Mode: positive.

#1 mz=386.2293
'70.068' '6', '84.080' '8' C5H10N+, '95.059' '10' C5H7N2+, '110.071' '57' C5H8N3+, '112.086' '10', '156.076' '39' C6H10N3O2+, '171.150' '7' C9H19N2O+, '181.087' '37' C10H13O3+, '194.040' '33' C4H8N3O6+, '195.048' '7', '196.057' '9' C4H10N3O6+, '206.083' '10' C11H12NO3+, '215.099' '7', '222.036' '6', '222.115' '10', '225.059' '13', '226.063' '6', '227.076' '7', '237.059' '88', '238.061' '11', '239.051' '6', '239.076' '6', '295.089' '6', '297.156' '20', '326.109' '6', '340.225' '59' C17H30N3O4+, '341.228' '14', '386.229' '100' precursor
Which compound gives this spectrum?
Best ion formula, uncertain: C18H32N3O6+. A better scan would help confirm this. It comes off at 108 s.

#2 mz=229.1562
'70.065' '5' C4H8N+, '130.067' '19' C9H8N+, '143.073' '42', '144.080' '11' C10H10N+, '146.061' '7', '154.066' '12', '156.082' '12', '157.089' '11', '158.097' '100' C11H12N+, '167.071' '7', '168.083' '17', '169.088' '6', '188.073' '6', '212.051' '4'
Identity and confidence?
Best ion formula, uncertain: C11H21N2O3+. May be an in-source fragment. It comes off at 114 s.

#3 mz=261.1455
'81.044' '13' C4H5N2+, '84.043' '16' C4H6NO+, '84.081' '56' C5H10N+, '86.096' '48' C5H12N+, '87.043' '12' C4H7O2+, '100.020' '13', '104.072' '8' C4H10NO2+, '109.075' '8' C6H9N2+, '111.054' '7', '116.071' '12' C5H10NO2+, '122.071' '100', '129.103' '18' C6H13N2O+, '130.050' '13' C5H8NO3+, '130.087' '15' C6H12NO2+, '132.102' '10' C6H14NO2+, '136.076' '9' C8H10NO+, '144.049' '39', '144.103' '12' C7H14NO2+, '146.027' '7', '146.094' '49', '148.062' '16' C5H10NO4+, '170.084' '7', '171.089' '7', '186.091' '8', '195.115' '11' C10H15N2O2+, '199.104' '8', '200.102' '16', '259.128' '8'
What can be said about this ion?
Best ion formula, uncertain: C11H21N2O5+. It comes off at 24 s.

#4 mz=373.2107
'70.065' '4' C4H8N+, '84.082' '4' C5H10N+, '86.097' '14' C5H12N+, '101.060' '4' C5H9O2+, '110.070' '7' C5H8N3+, '146.061' '3' C9H8NO+, '146.096' '8' C10H12N+, '149.060' '5' C9H9O2+, '157.066' '3' C11H9O+, '164.077' '3', '179.089' '5', '185.165' '7' C10H21N2O+, '186.060' '3', '192.107' '4', '197.106' '3' C13H13N2+, '219.133' '3' C9H19N2O4+, '224.046' '3', '225.113' '3', '228.124' '4' C11H18NO4+, '239.150' '3', '268.132' '4' C12H18N3O4+, '270.154' '4', '331.184' '3', '353.180' '3', '355.195' '3' C16H27N4O5+, '371.193' '44', '373.208' '100' precursor
What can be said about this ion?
Ion C16H29N4O6+, likely [M+H]+ of C16H28N4O6; structure open. A better scan would help confirm this. It comes off at 85 s.

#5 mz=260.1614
'83.061' '17' C4H7N2+, '84.044' '100' C4H6NO+, '84.080' '14' C5H10N+, '85.045' '5', '86.096' '65' C5H12N+, '95.048' '7', '102.055' '9' C4H8NO2+, '120.081' '11' C8H10N+, '123.044' '13' C7H7O2+, '129.066' '15' C5H9N2O2+, '130.062' '8' C4H8N3O2+, '130.086' '5' C6H12NO2+, '132.103' '16' C6H14NO2+, '142.085' '8' C7H12NO2+, '143.119' '12' C7H15N2O+, '145.078' '5' C9H9N2+, '146.095' '8', '152.073' '6' C8H10NO2+, '160.088' '9' C9H10N3+, '168.069' '6', '169.133' '6' C9H17N2O+, '172.082' '5', '196.081' '6', '196.146' '9' C10H18N3O+, '197.130' '28' C10H17N2O2+, '213.123' '7' C10H17N2O3+, '242.150' '25' C11H20N3O3+, '243.139' '5'
What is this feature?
Tentatively Gln-Leu, CC(C)CC(NC(=O)C(N)CCC(N)=O)C(=O)O or a related isomer (C11H21N3O4, [M+H]+). It comes off at 31 s.
Candidates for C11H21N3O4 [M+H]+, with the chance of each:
- Gln-Leu, CC(C)CC(NC(=O)C(N)CCC(N)=O)C(=O)O 0.50
- Gln-Ile, CCC(C)C(NC(=O)C(N)CCC(N)=O)C(=O)O 0.05
- other 0.45

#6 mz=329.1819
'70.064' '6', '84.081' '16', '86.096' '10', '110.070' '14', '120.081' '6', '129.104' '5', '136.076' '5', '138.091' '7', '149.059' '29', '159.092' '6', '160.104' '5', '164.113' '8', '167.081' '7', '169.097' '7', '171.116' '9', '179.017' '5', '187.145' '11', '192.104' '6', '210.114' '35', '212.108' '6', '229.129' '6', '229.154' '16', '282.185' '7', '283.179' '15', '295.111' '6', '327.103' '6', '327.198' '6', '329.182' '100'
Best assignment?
Fragments with one fitting formula: 129.104 C6H13N2O+, 86.096 C5H12N+, 84.081 C5H10N+, 70.064 C4H8N+. It comes off at 86 s.

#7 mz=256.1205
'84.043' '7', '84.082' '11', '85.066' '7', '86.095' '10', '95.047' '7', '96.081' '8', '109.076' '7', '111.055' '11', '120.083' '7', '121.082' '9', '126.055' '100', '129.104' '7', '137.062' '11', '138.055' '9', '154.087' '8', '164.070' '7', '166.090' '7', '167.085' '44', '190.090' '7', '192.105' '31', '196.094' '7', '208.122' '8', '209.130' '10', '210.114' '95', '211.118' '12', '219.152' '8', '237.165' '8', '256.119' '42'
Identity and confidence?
Neutral losses: CH2O2 to 210.114, CH2O2 + H2O to 192.105. Fragments with one fitting formula: 84.082 C5H10N+. It comes off at 35 s.

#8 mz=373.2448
'70.064' '5' C4H8N+, '86.096' '36' C5H12N+, '101.061' '6' C5H9O2+, '129.102' '5' C6H13N2O+, '130.053' '8', '136.073' '5' C3H10N3O3+, '146.093' '13' C5H12N3O2+, '157.132' '6', '161.092' '9' C6H13N2O3+, '180.107' '5', '181.064' '4', '185.130' '7' C9H17N2O2+, '185.165' '42' C10H21N2O+, '187.109' '6' C8H15N2O3+, '197.108' '6' C13H13N2+, '199.182' '7' C11H23N2O+, '202.091' '5', '213.162' '11' C11H21N2O2+, '216.116' '5', '223.042' '6', '228.120' '5', '251.104' '4', '255.108' '5', '256.131' '6' C11H18N3O4+, '261.151' '4', '271.140' '6' C11H19N4O4+, '353.185' '7', '371.195' '100'
What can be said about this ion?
Best ion formula, uncertain: C17H33N4O5+. It comes off at 75 s.

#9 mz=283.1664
'81.044' '6' C4H5N2+, '83.060' '16' C4H7N2+, '84.081' '15' C5H10N+, '95.059' '7', '107.059' '11' C6H7N2+, '110.073' '18', '120.082' '11' C8H10N+, '124.087' '23', '125.072' '20' C6H9N2O+, '136.064' '19', '137.068' '11', '139.089' '7' C7H11N2O+, '142.095' '8', '145.075' '6' C9H9N2+, '147.069' '8', '160.075' '7', '164.059' '7', '165.103' '10' C9H13N2O+, '177.108' '6', '181.100' '8', '182.083' '9' C9H12NO3+, '183.115' '53' C9H15N2O2+, '223.143' '8' C12H19N2O2+, '248.177' '8', '265.121' '7', '266.185' '7', '281.150' '14', '283.166' '100' precursor
Which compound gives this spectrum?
Best ion formula, uncertain: C14H23N2O4+. A better scan would help confirm this. It comes off at 50 s.

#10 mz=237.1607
'93.069' '9' C7H9+, '96.043' '9', '100.076' '7' C5H10NO+, '101.061' '9' C5H9O2+, '103.052' '16', '120.081' '52' C8H10N+, '121.066' '41' C8H9O+, '122.083' '19', '130.067' '6' C9H8N+, '137.108' '100' C8H13N2+, '138.107' '7', '144.080' '8' C10H10N+, '147.096' '8', '148.076' '20' C9H10NO+, '149.069' '21', '150.067' '28', '151.066' '9', '155.063' '8', '162.068' '10', '164.071' '6' C9H10NO2+, '192.065' '10', '193.132' '16' C11H17N2O+, '200.082' '10', '218.094' '33', '219.095' '10', '221.095' '6', '235.142' '9', '237.160' '23' precursor
What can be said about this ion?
Best ion formula, uncertain: C13H21N2O2+. The call may need more than this one scan. It comes off at 50 s.

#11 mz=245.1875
'84.045' '19' C4H6NO+, '84.081' '18' C5H10N+, '86.096' '100' C5H12N+, '105.071' '7' C8H9+, '118.070' '5', '120.080' '6' C8H10N+, '136.081' '8', '143.074' '6', '144.081' '10', '146.061' '11', '188.922' '6', '197.070' '7', '197.128' '9' C10H17N2O2+, '200.106' '5', '215.077' '8'
Best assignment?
Ion C12H25N2O3+, likely [M+H]+ of C12H24N2O3; structure open. Class: Carboxylic acids and derivatives. It comes off at 127 s.

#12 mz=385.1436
'110.070' '13', '129.101' '5' C6H13N2O+, '132.066' '4' C5H10NO3+, '136.078' '10' C5H14NOS+, '148.049' '5', '181.087' '53' C10H13O3+, '190.063' '4', '191.095' '5', '194.041' '39', '195.045' '8', '195.102' '6' C11H15O3+, '196.057' '6', '205.087' '6' C12H13O3+, '206.085' '8' C8H16NO3S+, '207.103' '7' C12H15O3+, '209.106' '6', '210.036' '7', '221.104' '9' C9H17O6+, '222.039' '9', '222.113' '6' C12H16NO3+, '225.059' '25' C11H13O3S+, '227.076' '5' C11H15O3S+, '237.059' '100' C12H13O3S+, '238.067' '11', '259.133' '6' C16H19O3+, '297.158' '16', '326.108' '14' C15H20NO5S+, '385.143' '4' precursor
What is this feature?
Best ion formula, uncertain: C17H25N2O6S+. It comes off at 127 s.

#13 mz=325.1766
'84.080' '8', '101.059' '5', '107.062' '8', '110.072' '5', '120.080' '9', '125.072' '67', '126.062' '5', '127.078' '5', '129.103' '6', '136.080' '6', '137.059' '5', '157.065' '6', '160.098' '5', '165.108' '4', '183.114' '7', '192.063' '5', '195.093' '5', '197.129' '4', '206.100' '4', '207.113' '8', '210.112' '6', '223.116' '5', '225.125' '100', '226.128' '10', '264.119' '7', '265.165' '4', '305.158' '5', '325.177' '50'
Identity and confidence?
Formula candidates: C16H25N2O5+, score 0.30. Fragments with one fitting formula: 84.080 C5H10N+. It comes off at 72 s.

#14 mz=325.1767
'70.065' '7' C4H8N+, '82.065' '8' C5H8N+, '84.081' '5' C5H10N+, '86.096' '24' C5H12N+, '107.059' '7' C6H7N2+, '110.071' '10', '116.072' '10' C5H10NO2+, '120.082' '13' C8H10N+, '126.054' '15' C6H8NO2+, '130.088' '9' C6H12NO2+, '136.073' '8', '146.094' '7', '148.115' '6', '161.109' '6' C10H13N2+, '164.072' '6' C9H10NO2+, '164.107' '18' C10H14NO+, '182.123' '5', '189.103' '12' C11H13N2O+, '192.102' '21' C11H14NO2+, '193.110' '5', '194.118' '7' C11H16NO2+, '207.114' '100' C11H15N2O2+, '208.117' '8', '210.114' '74' C11H16NO3+, '225.125' '13' C11H17N2O3+, '309.177' '7', '323.192' '7', '325.176' '83' precursor
What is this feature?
Best ion formula, uncertain: C16H25N2O5+. A better scan would help confirm this. It comes off at 136 s.

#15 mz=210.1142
'83.048' '8', '91.055' '9' C7H7+, '92.052' '11', '101.061' '9' C5H9O2+, '108.080' '10' C7H10N+, '109.074' '11', '110.060' '100' C6H8NO+, '112.039' '30' C5H6NO2+, '120.082' '15' C8H10N+, '121.078' '8', '125.071' '12', '126.057' '13' C6H8NO2+, '134.060' '8' C8H8NO+, '138.057' '11', '146.061' '20' C9H8NO+, '148.077' '14' C9H10NO+, '149.073' '10', '156.975' '10', '163.094' '10', '164.072' '27' C9H10NO2+, '164.110' '10', '165.073' '9', '166.033' '15', '166.049' '14' C8H8NO3+, '166.087' '9' C9H12NO2+, '184.062' '11', '208.096' '9', '210.114' '11' precursor
Annotation?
Ion C11H16NO3+, likely [M+H]+ of C11H15NO3; structure open. It comes off at 25 s.

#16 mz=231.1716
'69.069' '13' C5H9+, '70.064' '43' C4H8N+, '72.080' '87' C4H10N+, '84.083' '8' C5H10N+, '86.096' '100' C5H12N+, '103.056' '4' C8H7+, '116.071' '69' C5H10NO2+, '117.071' '5' C9H9+, '120.081' '6' C8H10N+, '132.102' '13' C6H14NO2+, '139.125' '5' C8H15N2+, '140.073' '5', '185.078' '4', '185.125' '4', '186.100' '5', '229.155' '6'
What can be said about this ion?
Tentatively H-Ile-Val-OH, CCC(C)C(N)C(=O)NC(C(=O)O)C(C)C or a related isomer (C11H22N2O3, [M+H]+). It comes off at 47 s.
Candidates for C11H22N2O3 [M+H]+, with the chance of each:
- H-Ile-Val-OH, CCC(C)C(N)C(=O)NC(C(=O)O)C(C)C 0.11
- Leucylvaline, CC(C)CC(N)C(=O)NC(C(=O)O)C(C)C 0.09
- other 0.80

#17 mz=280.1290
'83.059' '37' C4H7N2+, '91.054' '39' C7H7+, '101.060' '22' C5H9O2+, '110.070' '15' C5H8N3+, '117.064' '14', '118.069' '16', '120.081' '71' C8H10N+, '123.078' '18' C3H11N2O3+, '129.102' '14' C6H13N2O+, '133.075' '26' C8H9N2+, '136.076' '46' C8H10NO+, '137.077' '19', '147.096' '15', '149.104' '14', '150.090' '19', '155.119' '15' C8H15N2O+, '162.039' '19', '162.091' '20' C10H12NO+, '164.072' '18' C9H10NO2+, '165.102' '19' C9H13N2O+, '175.091' '23', '180.103' '70' C10H14NO2+, '183.114' '100' C9H15N2O2+, '184.109' '17' C8H14N3O2+, '191.070' '15' C11H11O3+, '194.082' '21' C10H12NO3+, '261.126' '15', '278.117' '16'
What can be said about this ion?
Tentatively asparaginyl-phenylalanine, NC(=O)CC(N)C(=O)NC(Cc1ccccc1)C(=O)O or a related isomer (C13H17N3O4, [M+H]+). A better scan would help confirm this. It comes off at 56 s.
Candidates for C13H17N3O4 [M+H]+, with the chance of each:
- asparaginyl-phenylalanine, NC(=O)CC(N)C(=O)NC(Cc1ccccc1)C(=O)O 0.36
- other 0.64

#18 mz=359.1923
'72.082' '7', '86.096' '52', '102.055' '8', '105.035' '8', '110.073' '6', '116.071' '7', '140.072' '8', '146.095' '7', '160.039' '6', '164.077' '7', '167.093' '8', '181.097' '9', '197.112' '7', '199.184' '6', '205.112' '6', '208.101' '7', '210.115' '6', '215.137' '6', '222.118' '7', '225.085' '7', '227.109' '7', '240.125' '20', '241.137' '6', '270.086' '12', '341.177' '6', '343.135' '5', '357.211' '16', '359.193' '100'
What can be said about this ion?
Fragments with one fitting formula: 116.071 C5H10NO2+, 102.055 C4H8NO2+, 86.096 C5H12N+, 72.082 C4H10N+. It comes off at 65 s.

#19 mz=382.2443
'70.065' '6' C4H8N+, '83.060' '8' C4H7N2+, '86.095' '17' C5H12N+, '110.071' '100' C5H8N3+, '111.070' '8', '116.073' '8' C5H10NO2+, '120.082' '18' C8H10N+, '129.104' '9' C6H13N2O+, '136.079' '15', '155.071' '8' C8H11O3+, '173.129' '33' C8H17N2O2+, '174.129' '7' C12H16N+, '178.088' '8' C10H12NO2+, '178.136' '27', '179.016' '7', '181.089' '28', '188.073' '8', '191.092' '11', '194.038' '20', '196.057' '15', '222.114' '7' C12H16NO3+, '223.157' '41' C11H19N4O+, '225.059' '11', '237.058' '56', '237.133' '7' C11H17N4O2+, '251.153' '19', '252.148' '7', '295.092' '7'
Annotation?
Tentatively CCC(C)C(NC(=O)C(Cc1cnc[nH]1)NC(=O)C(N)CC(C)C)C(=O)O or a related isomer (C18H31N5O4, [M+H]+). Class: Polypeptides. A better scan would help confirm this. It comes off at 133 s.

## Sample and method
Source: Homo sapiens
MS platform: maXis
Run details: method: positive polarity, maXis Q-TOF; material: homogenized human fecal material
Dataset: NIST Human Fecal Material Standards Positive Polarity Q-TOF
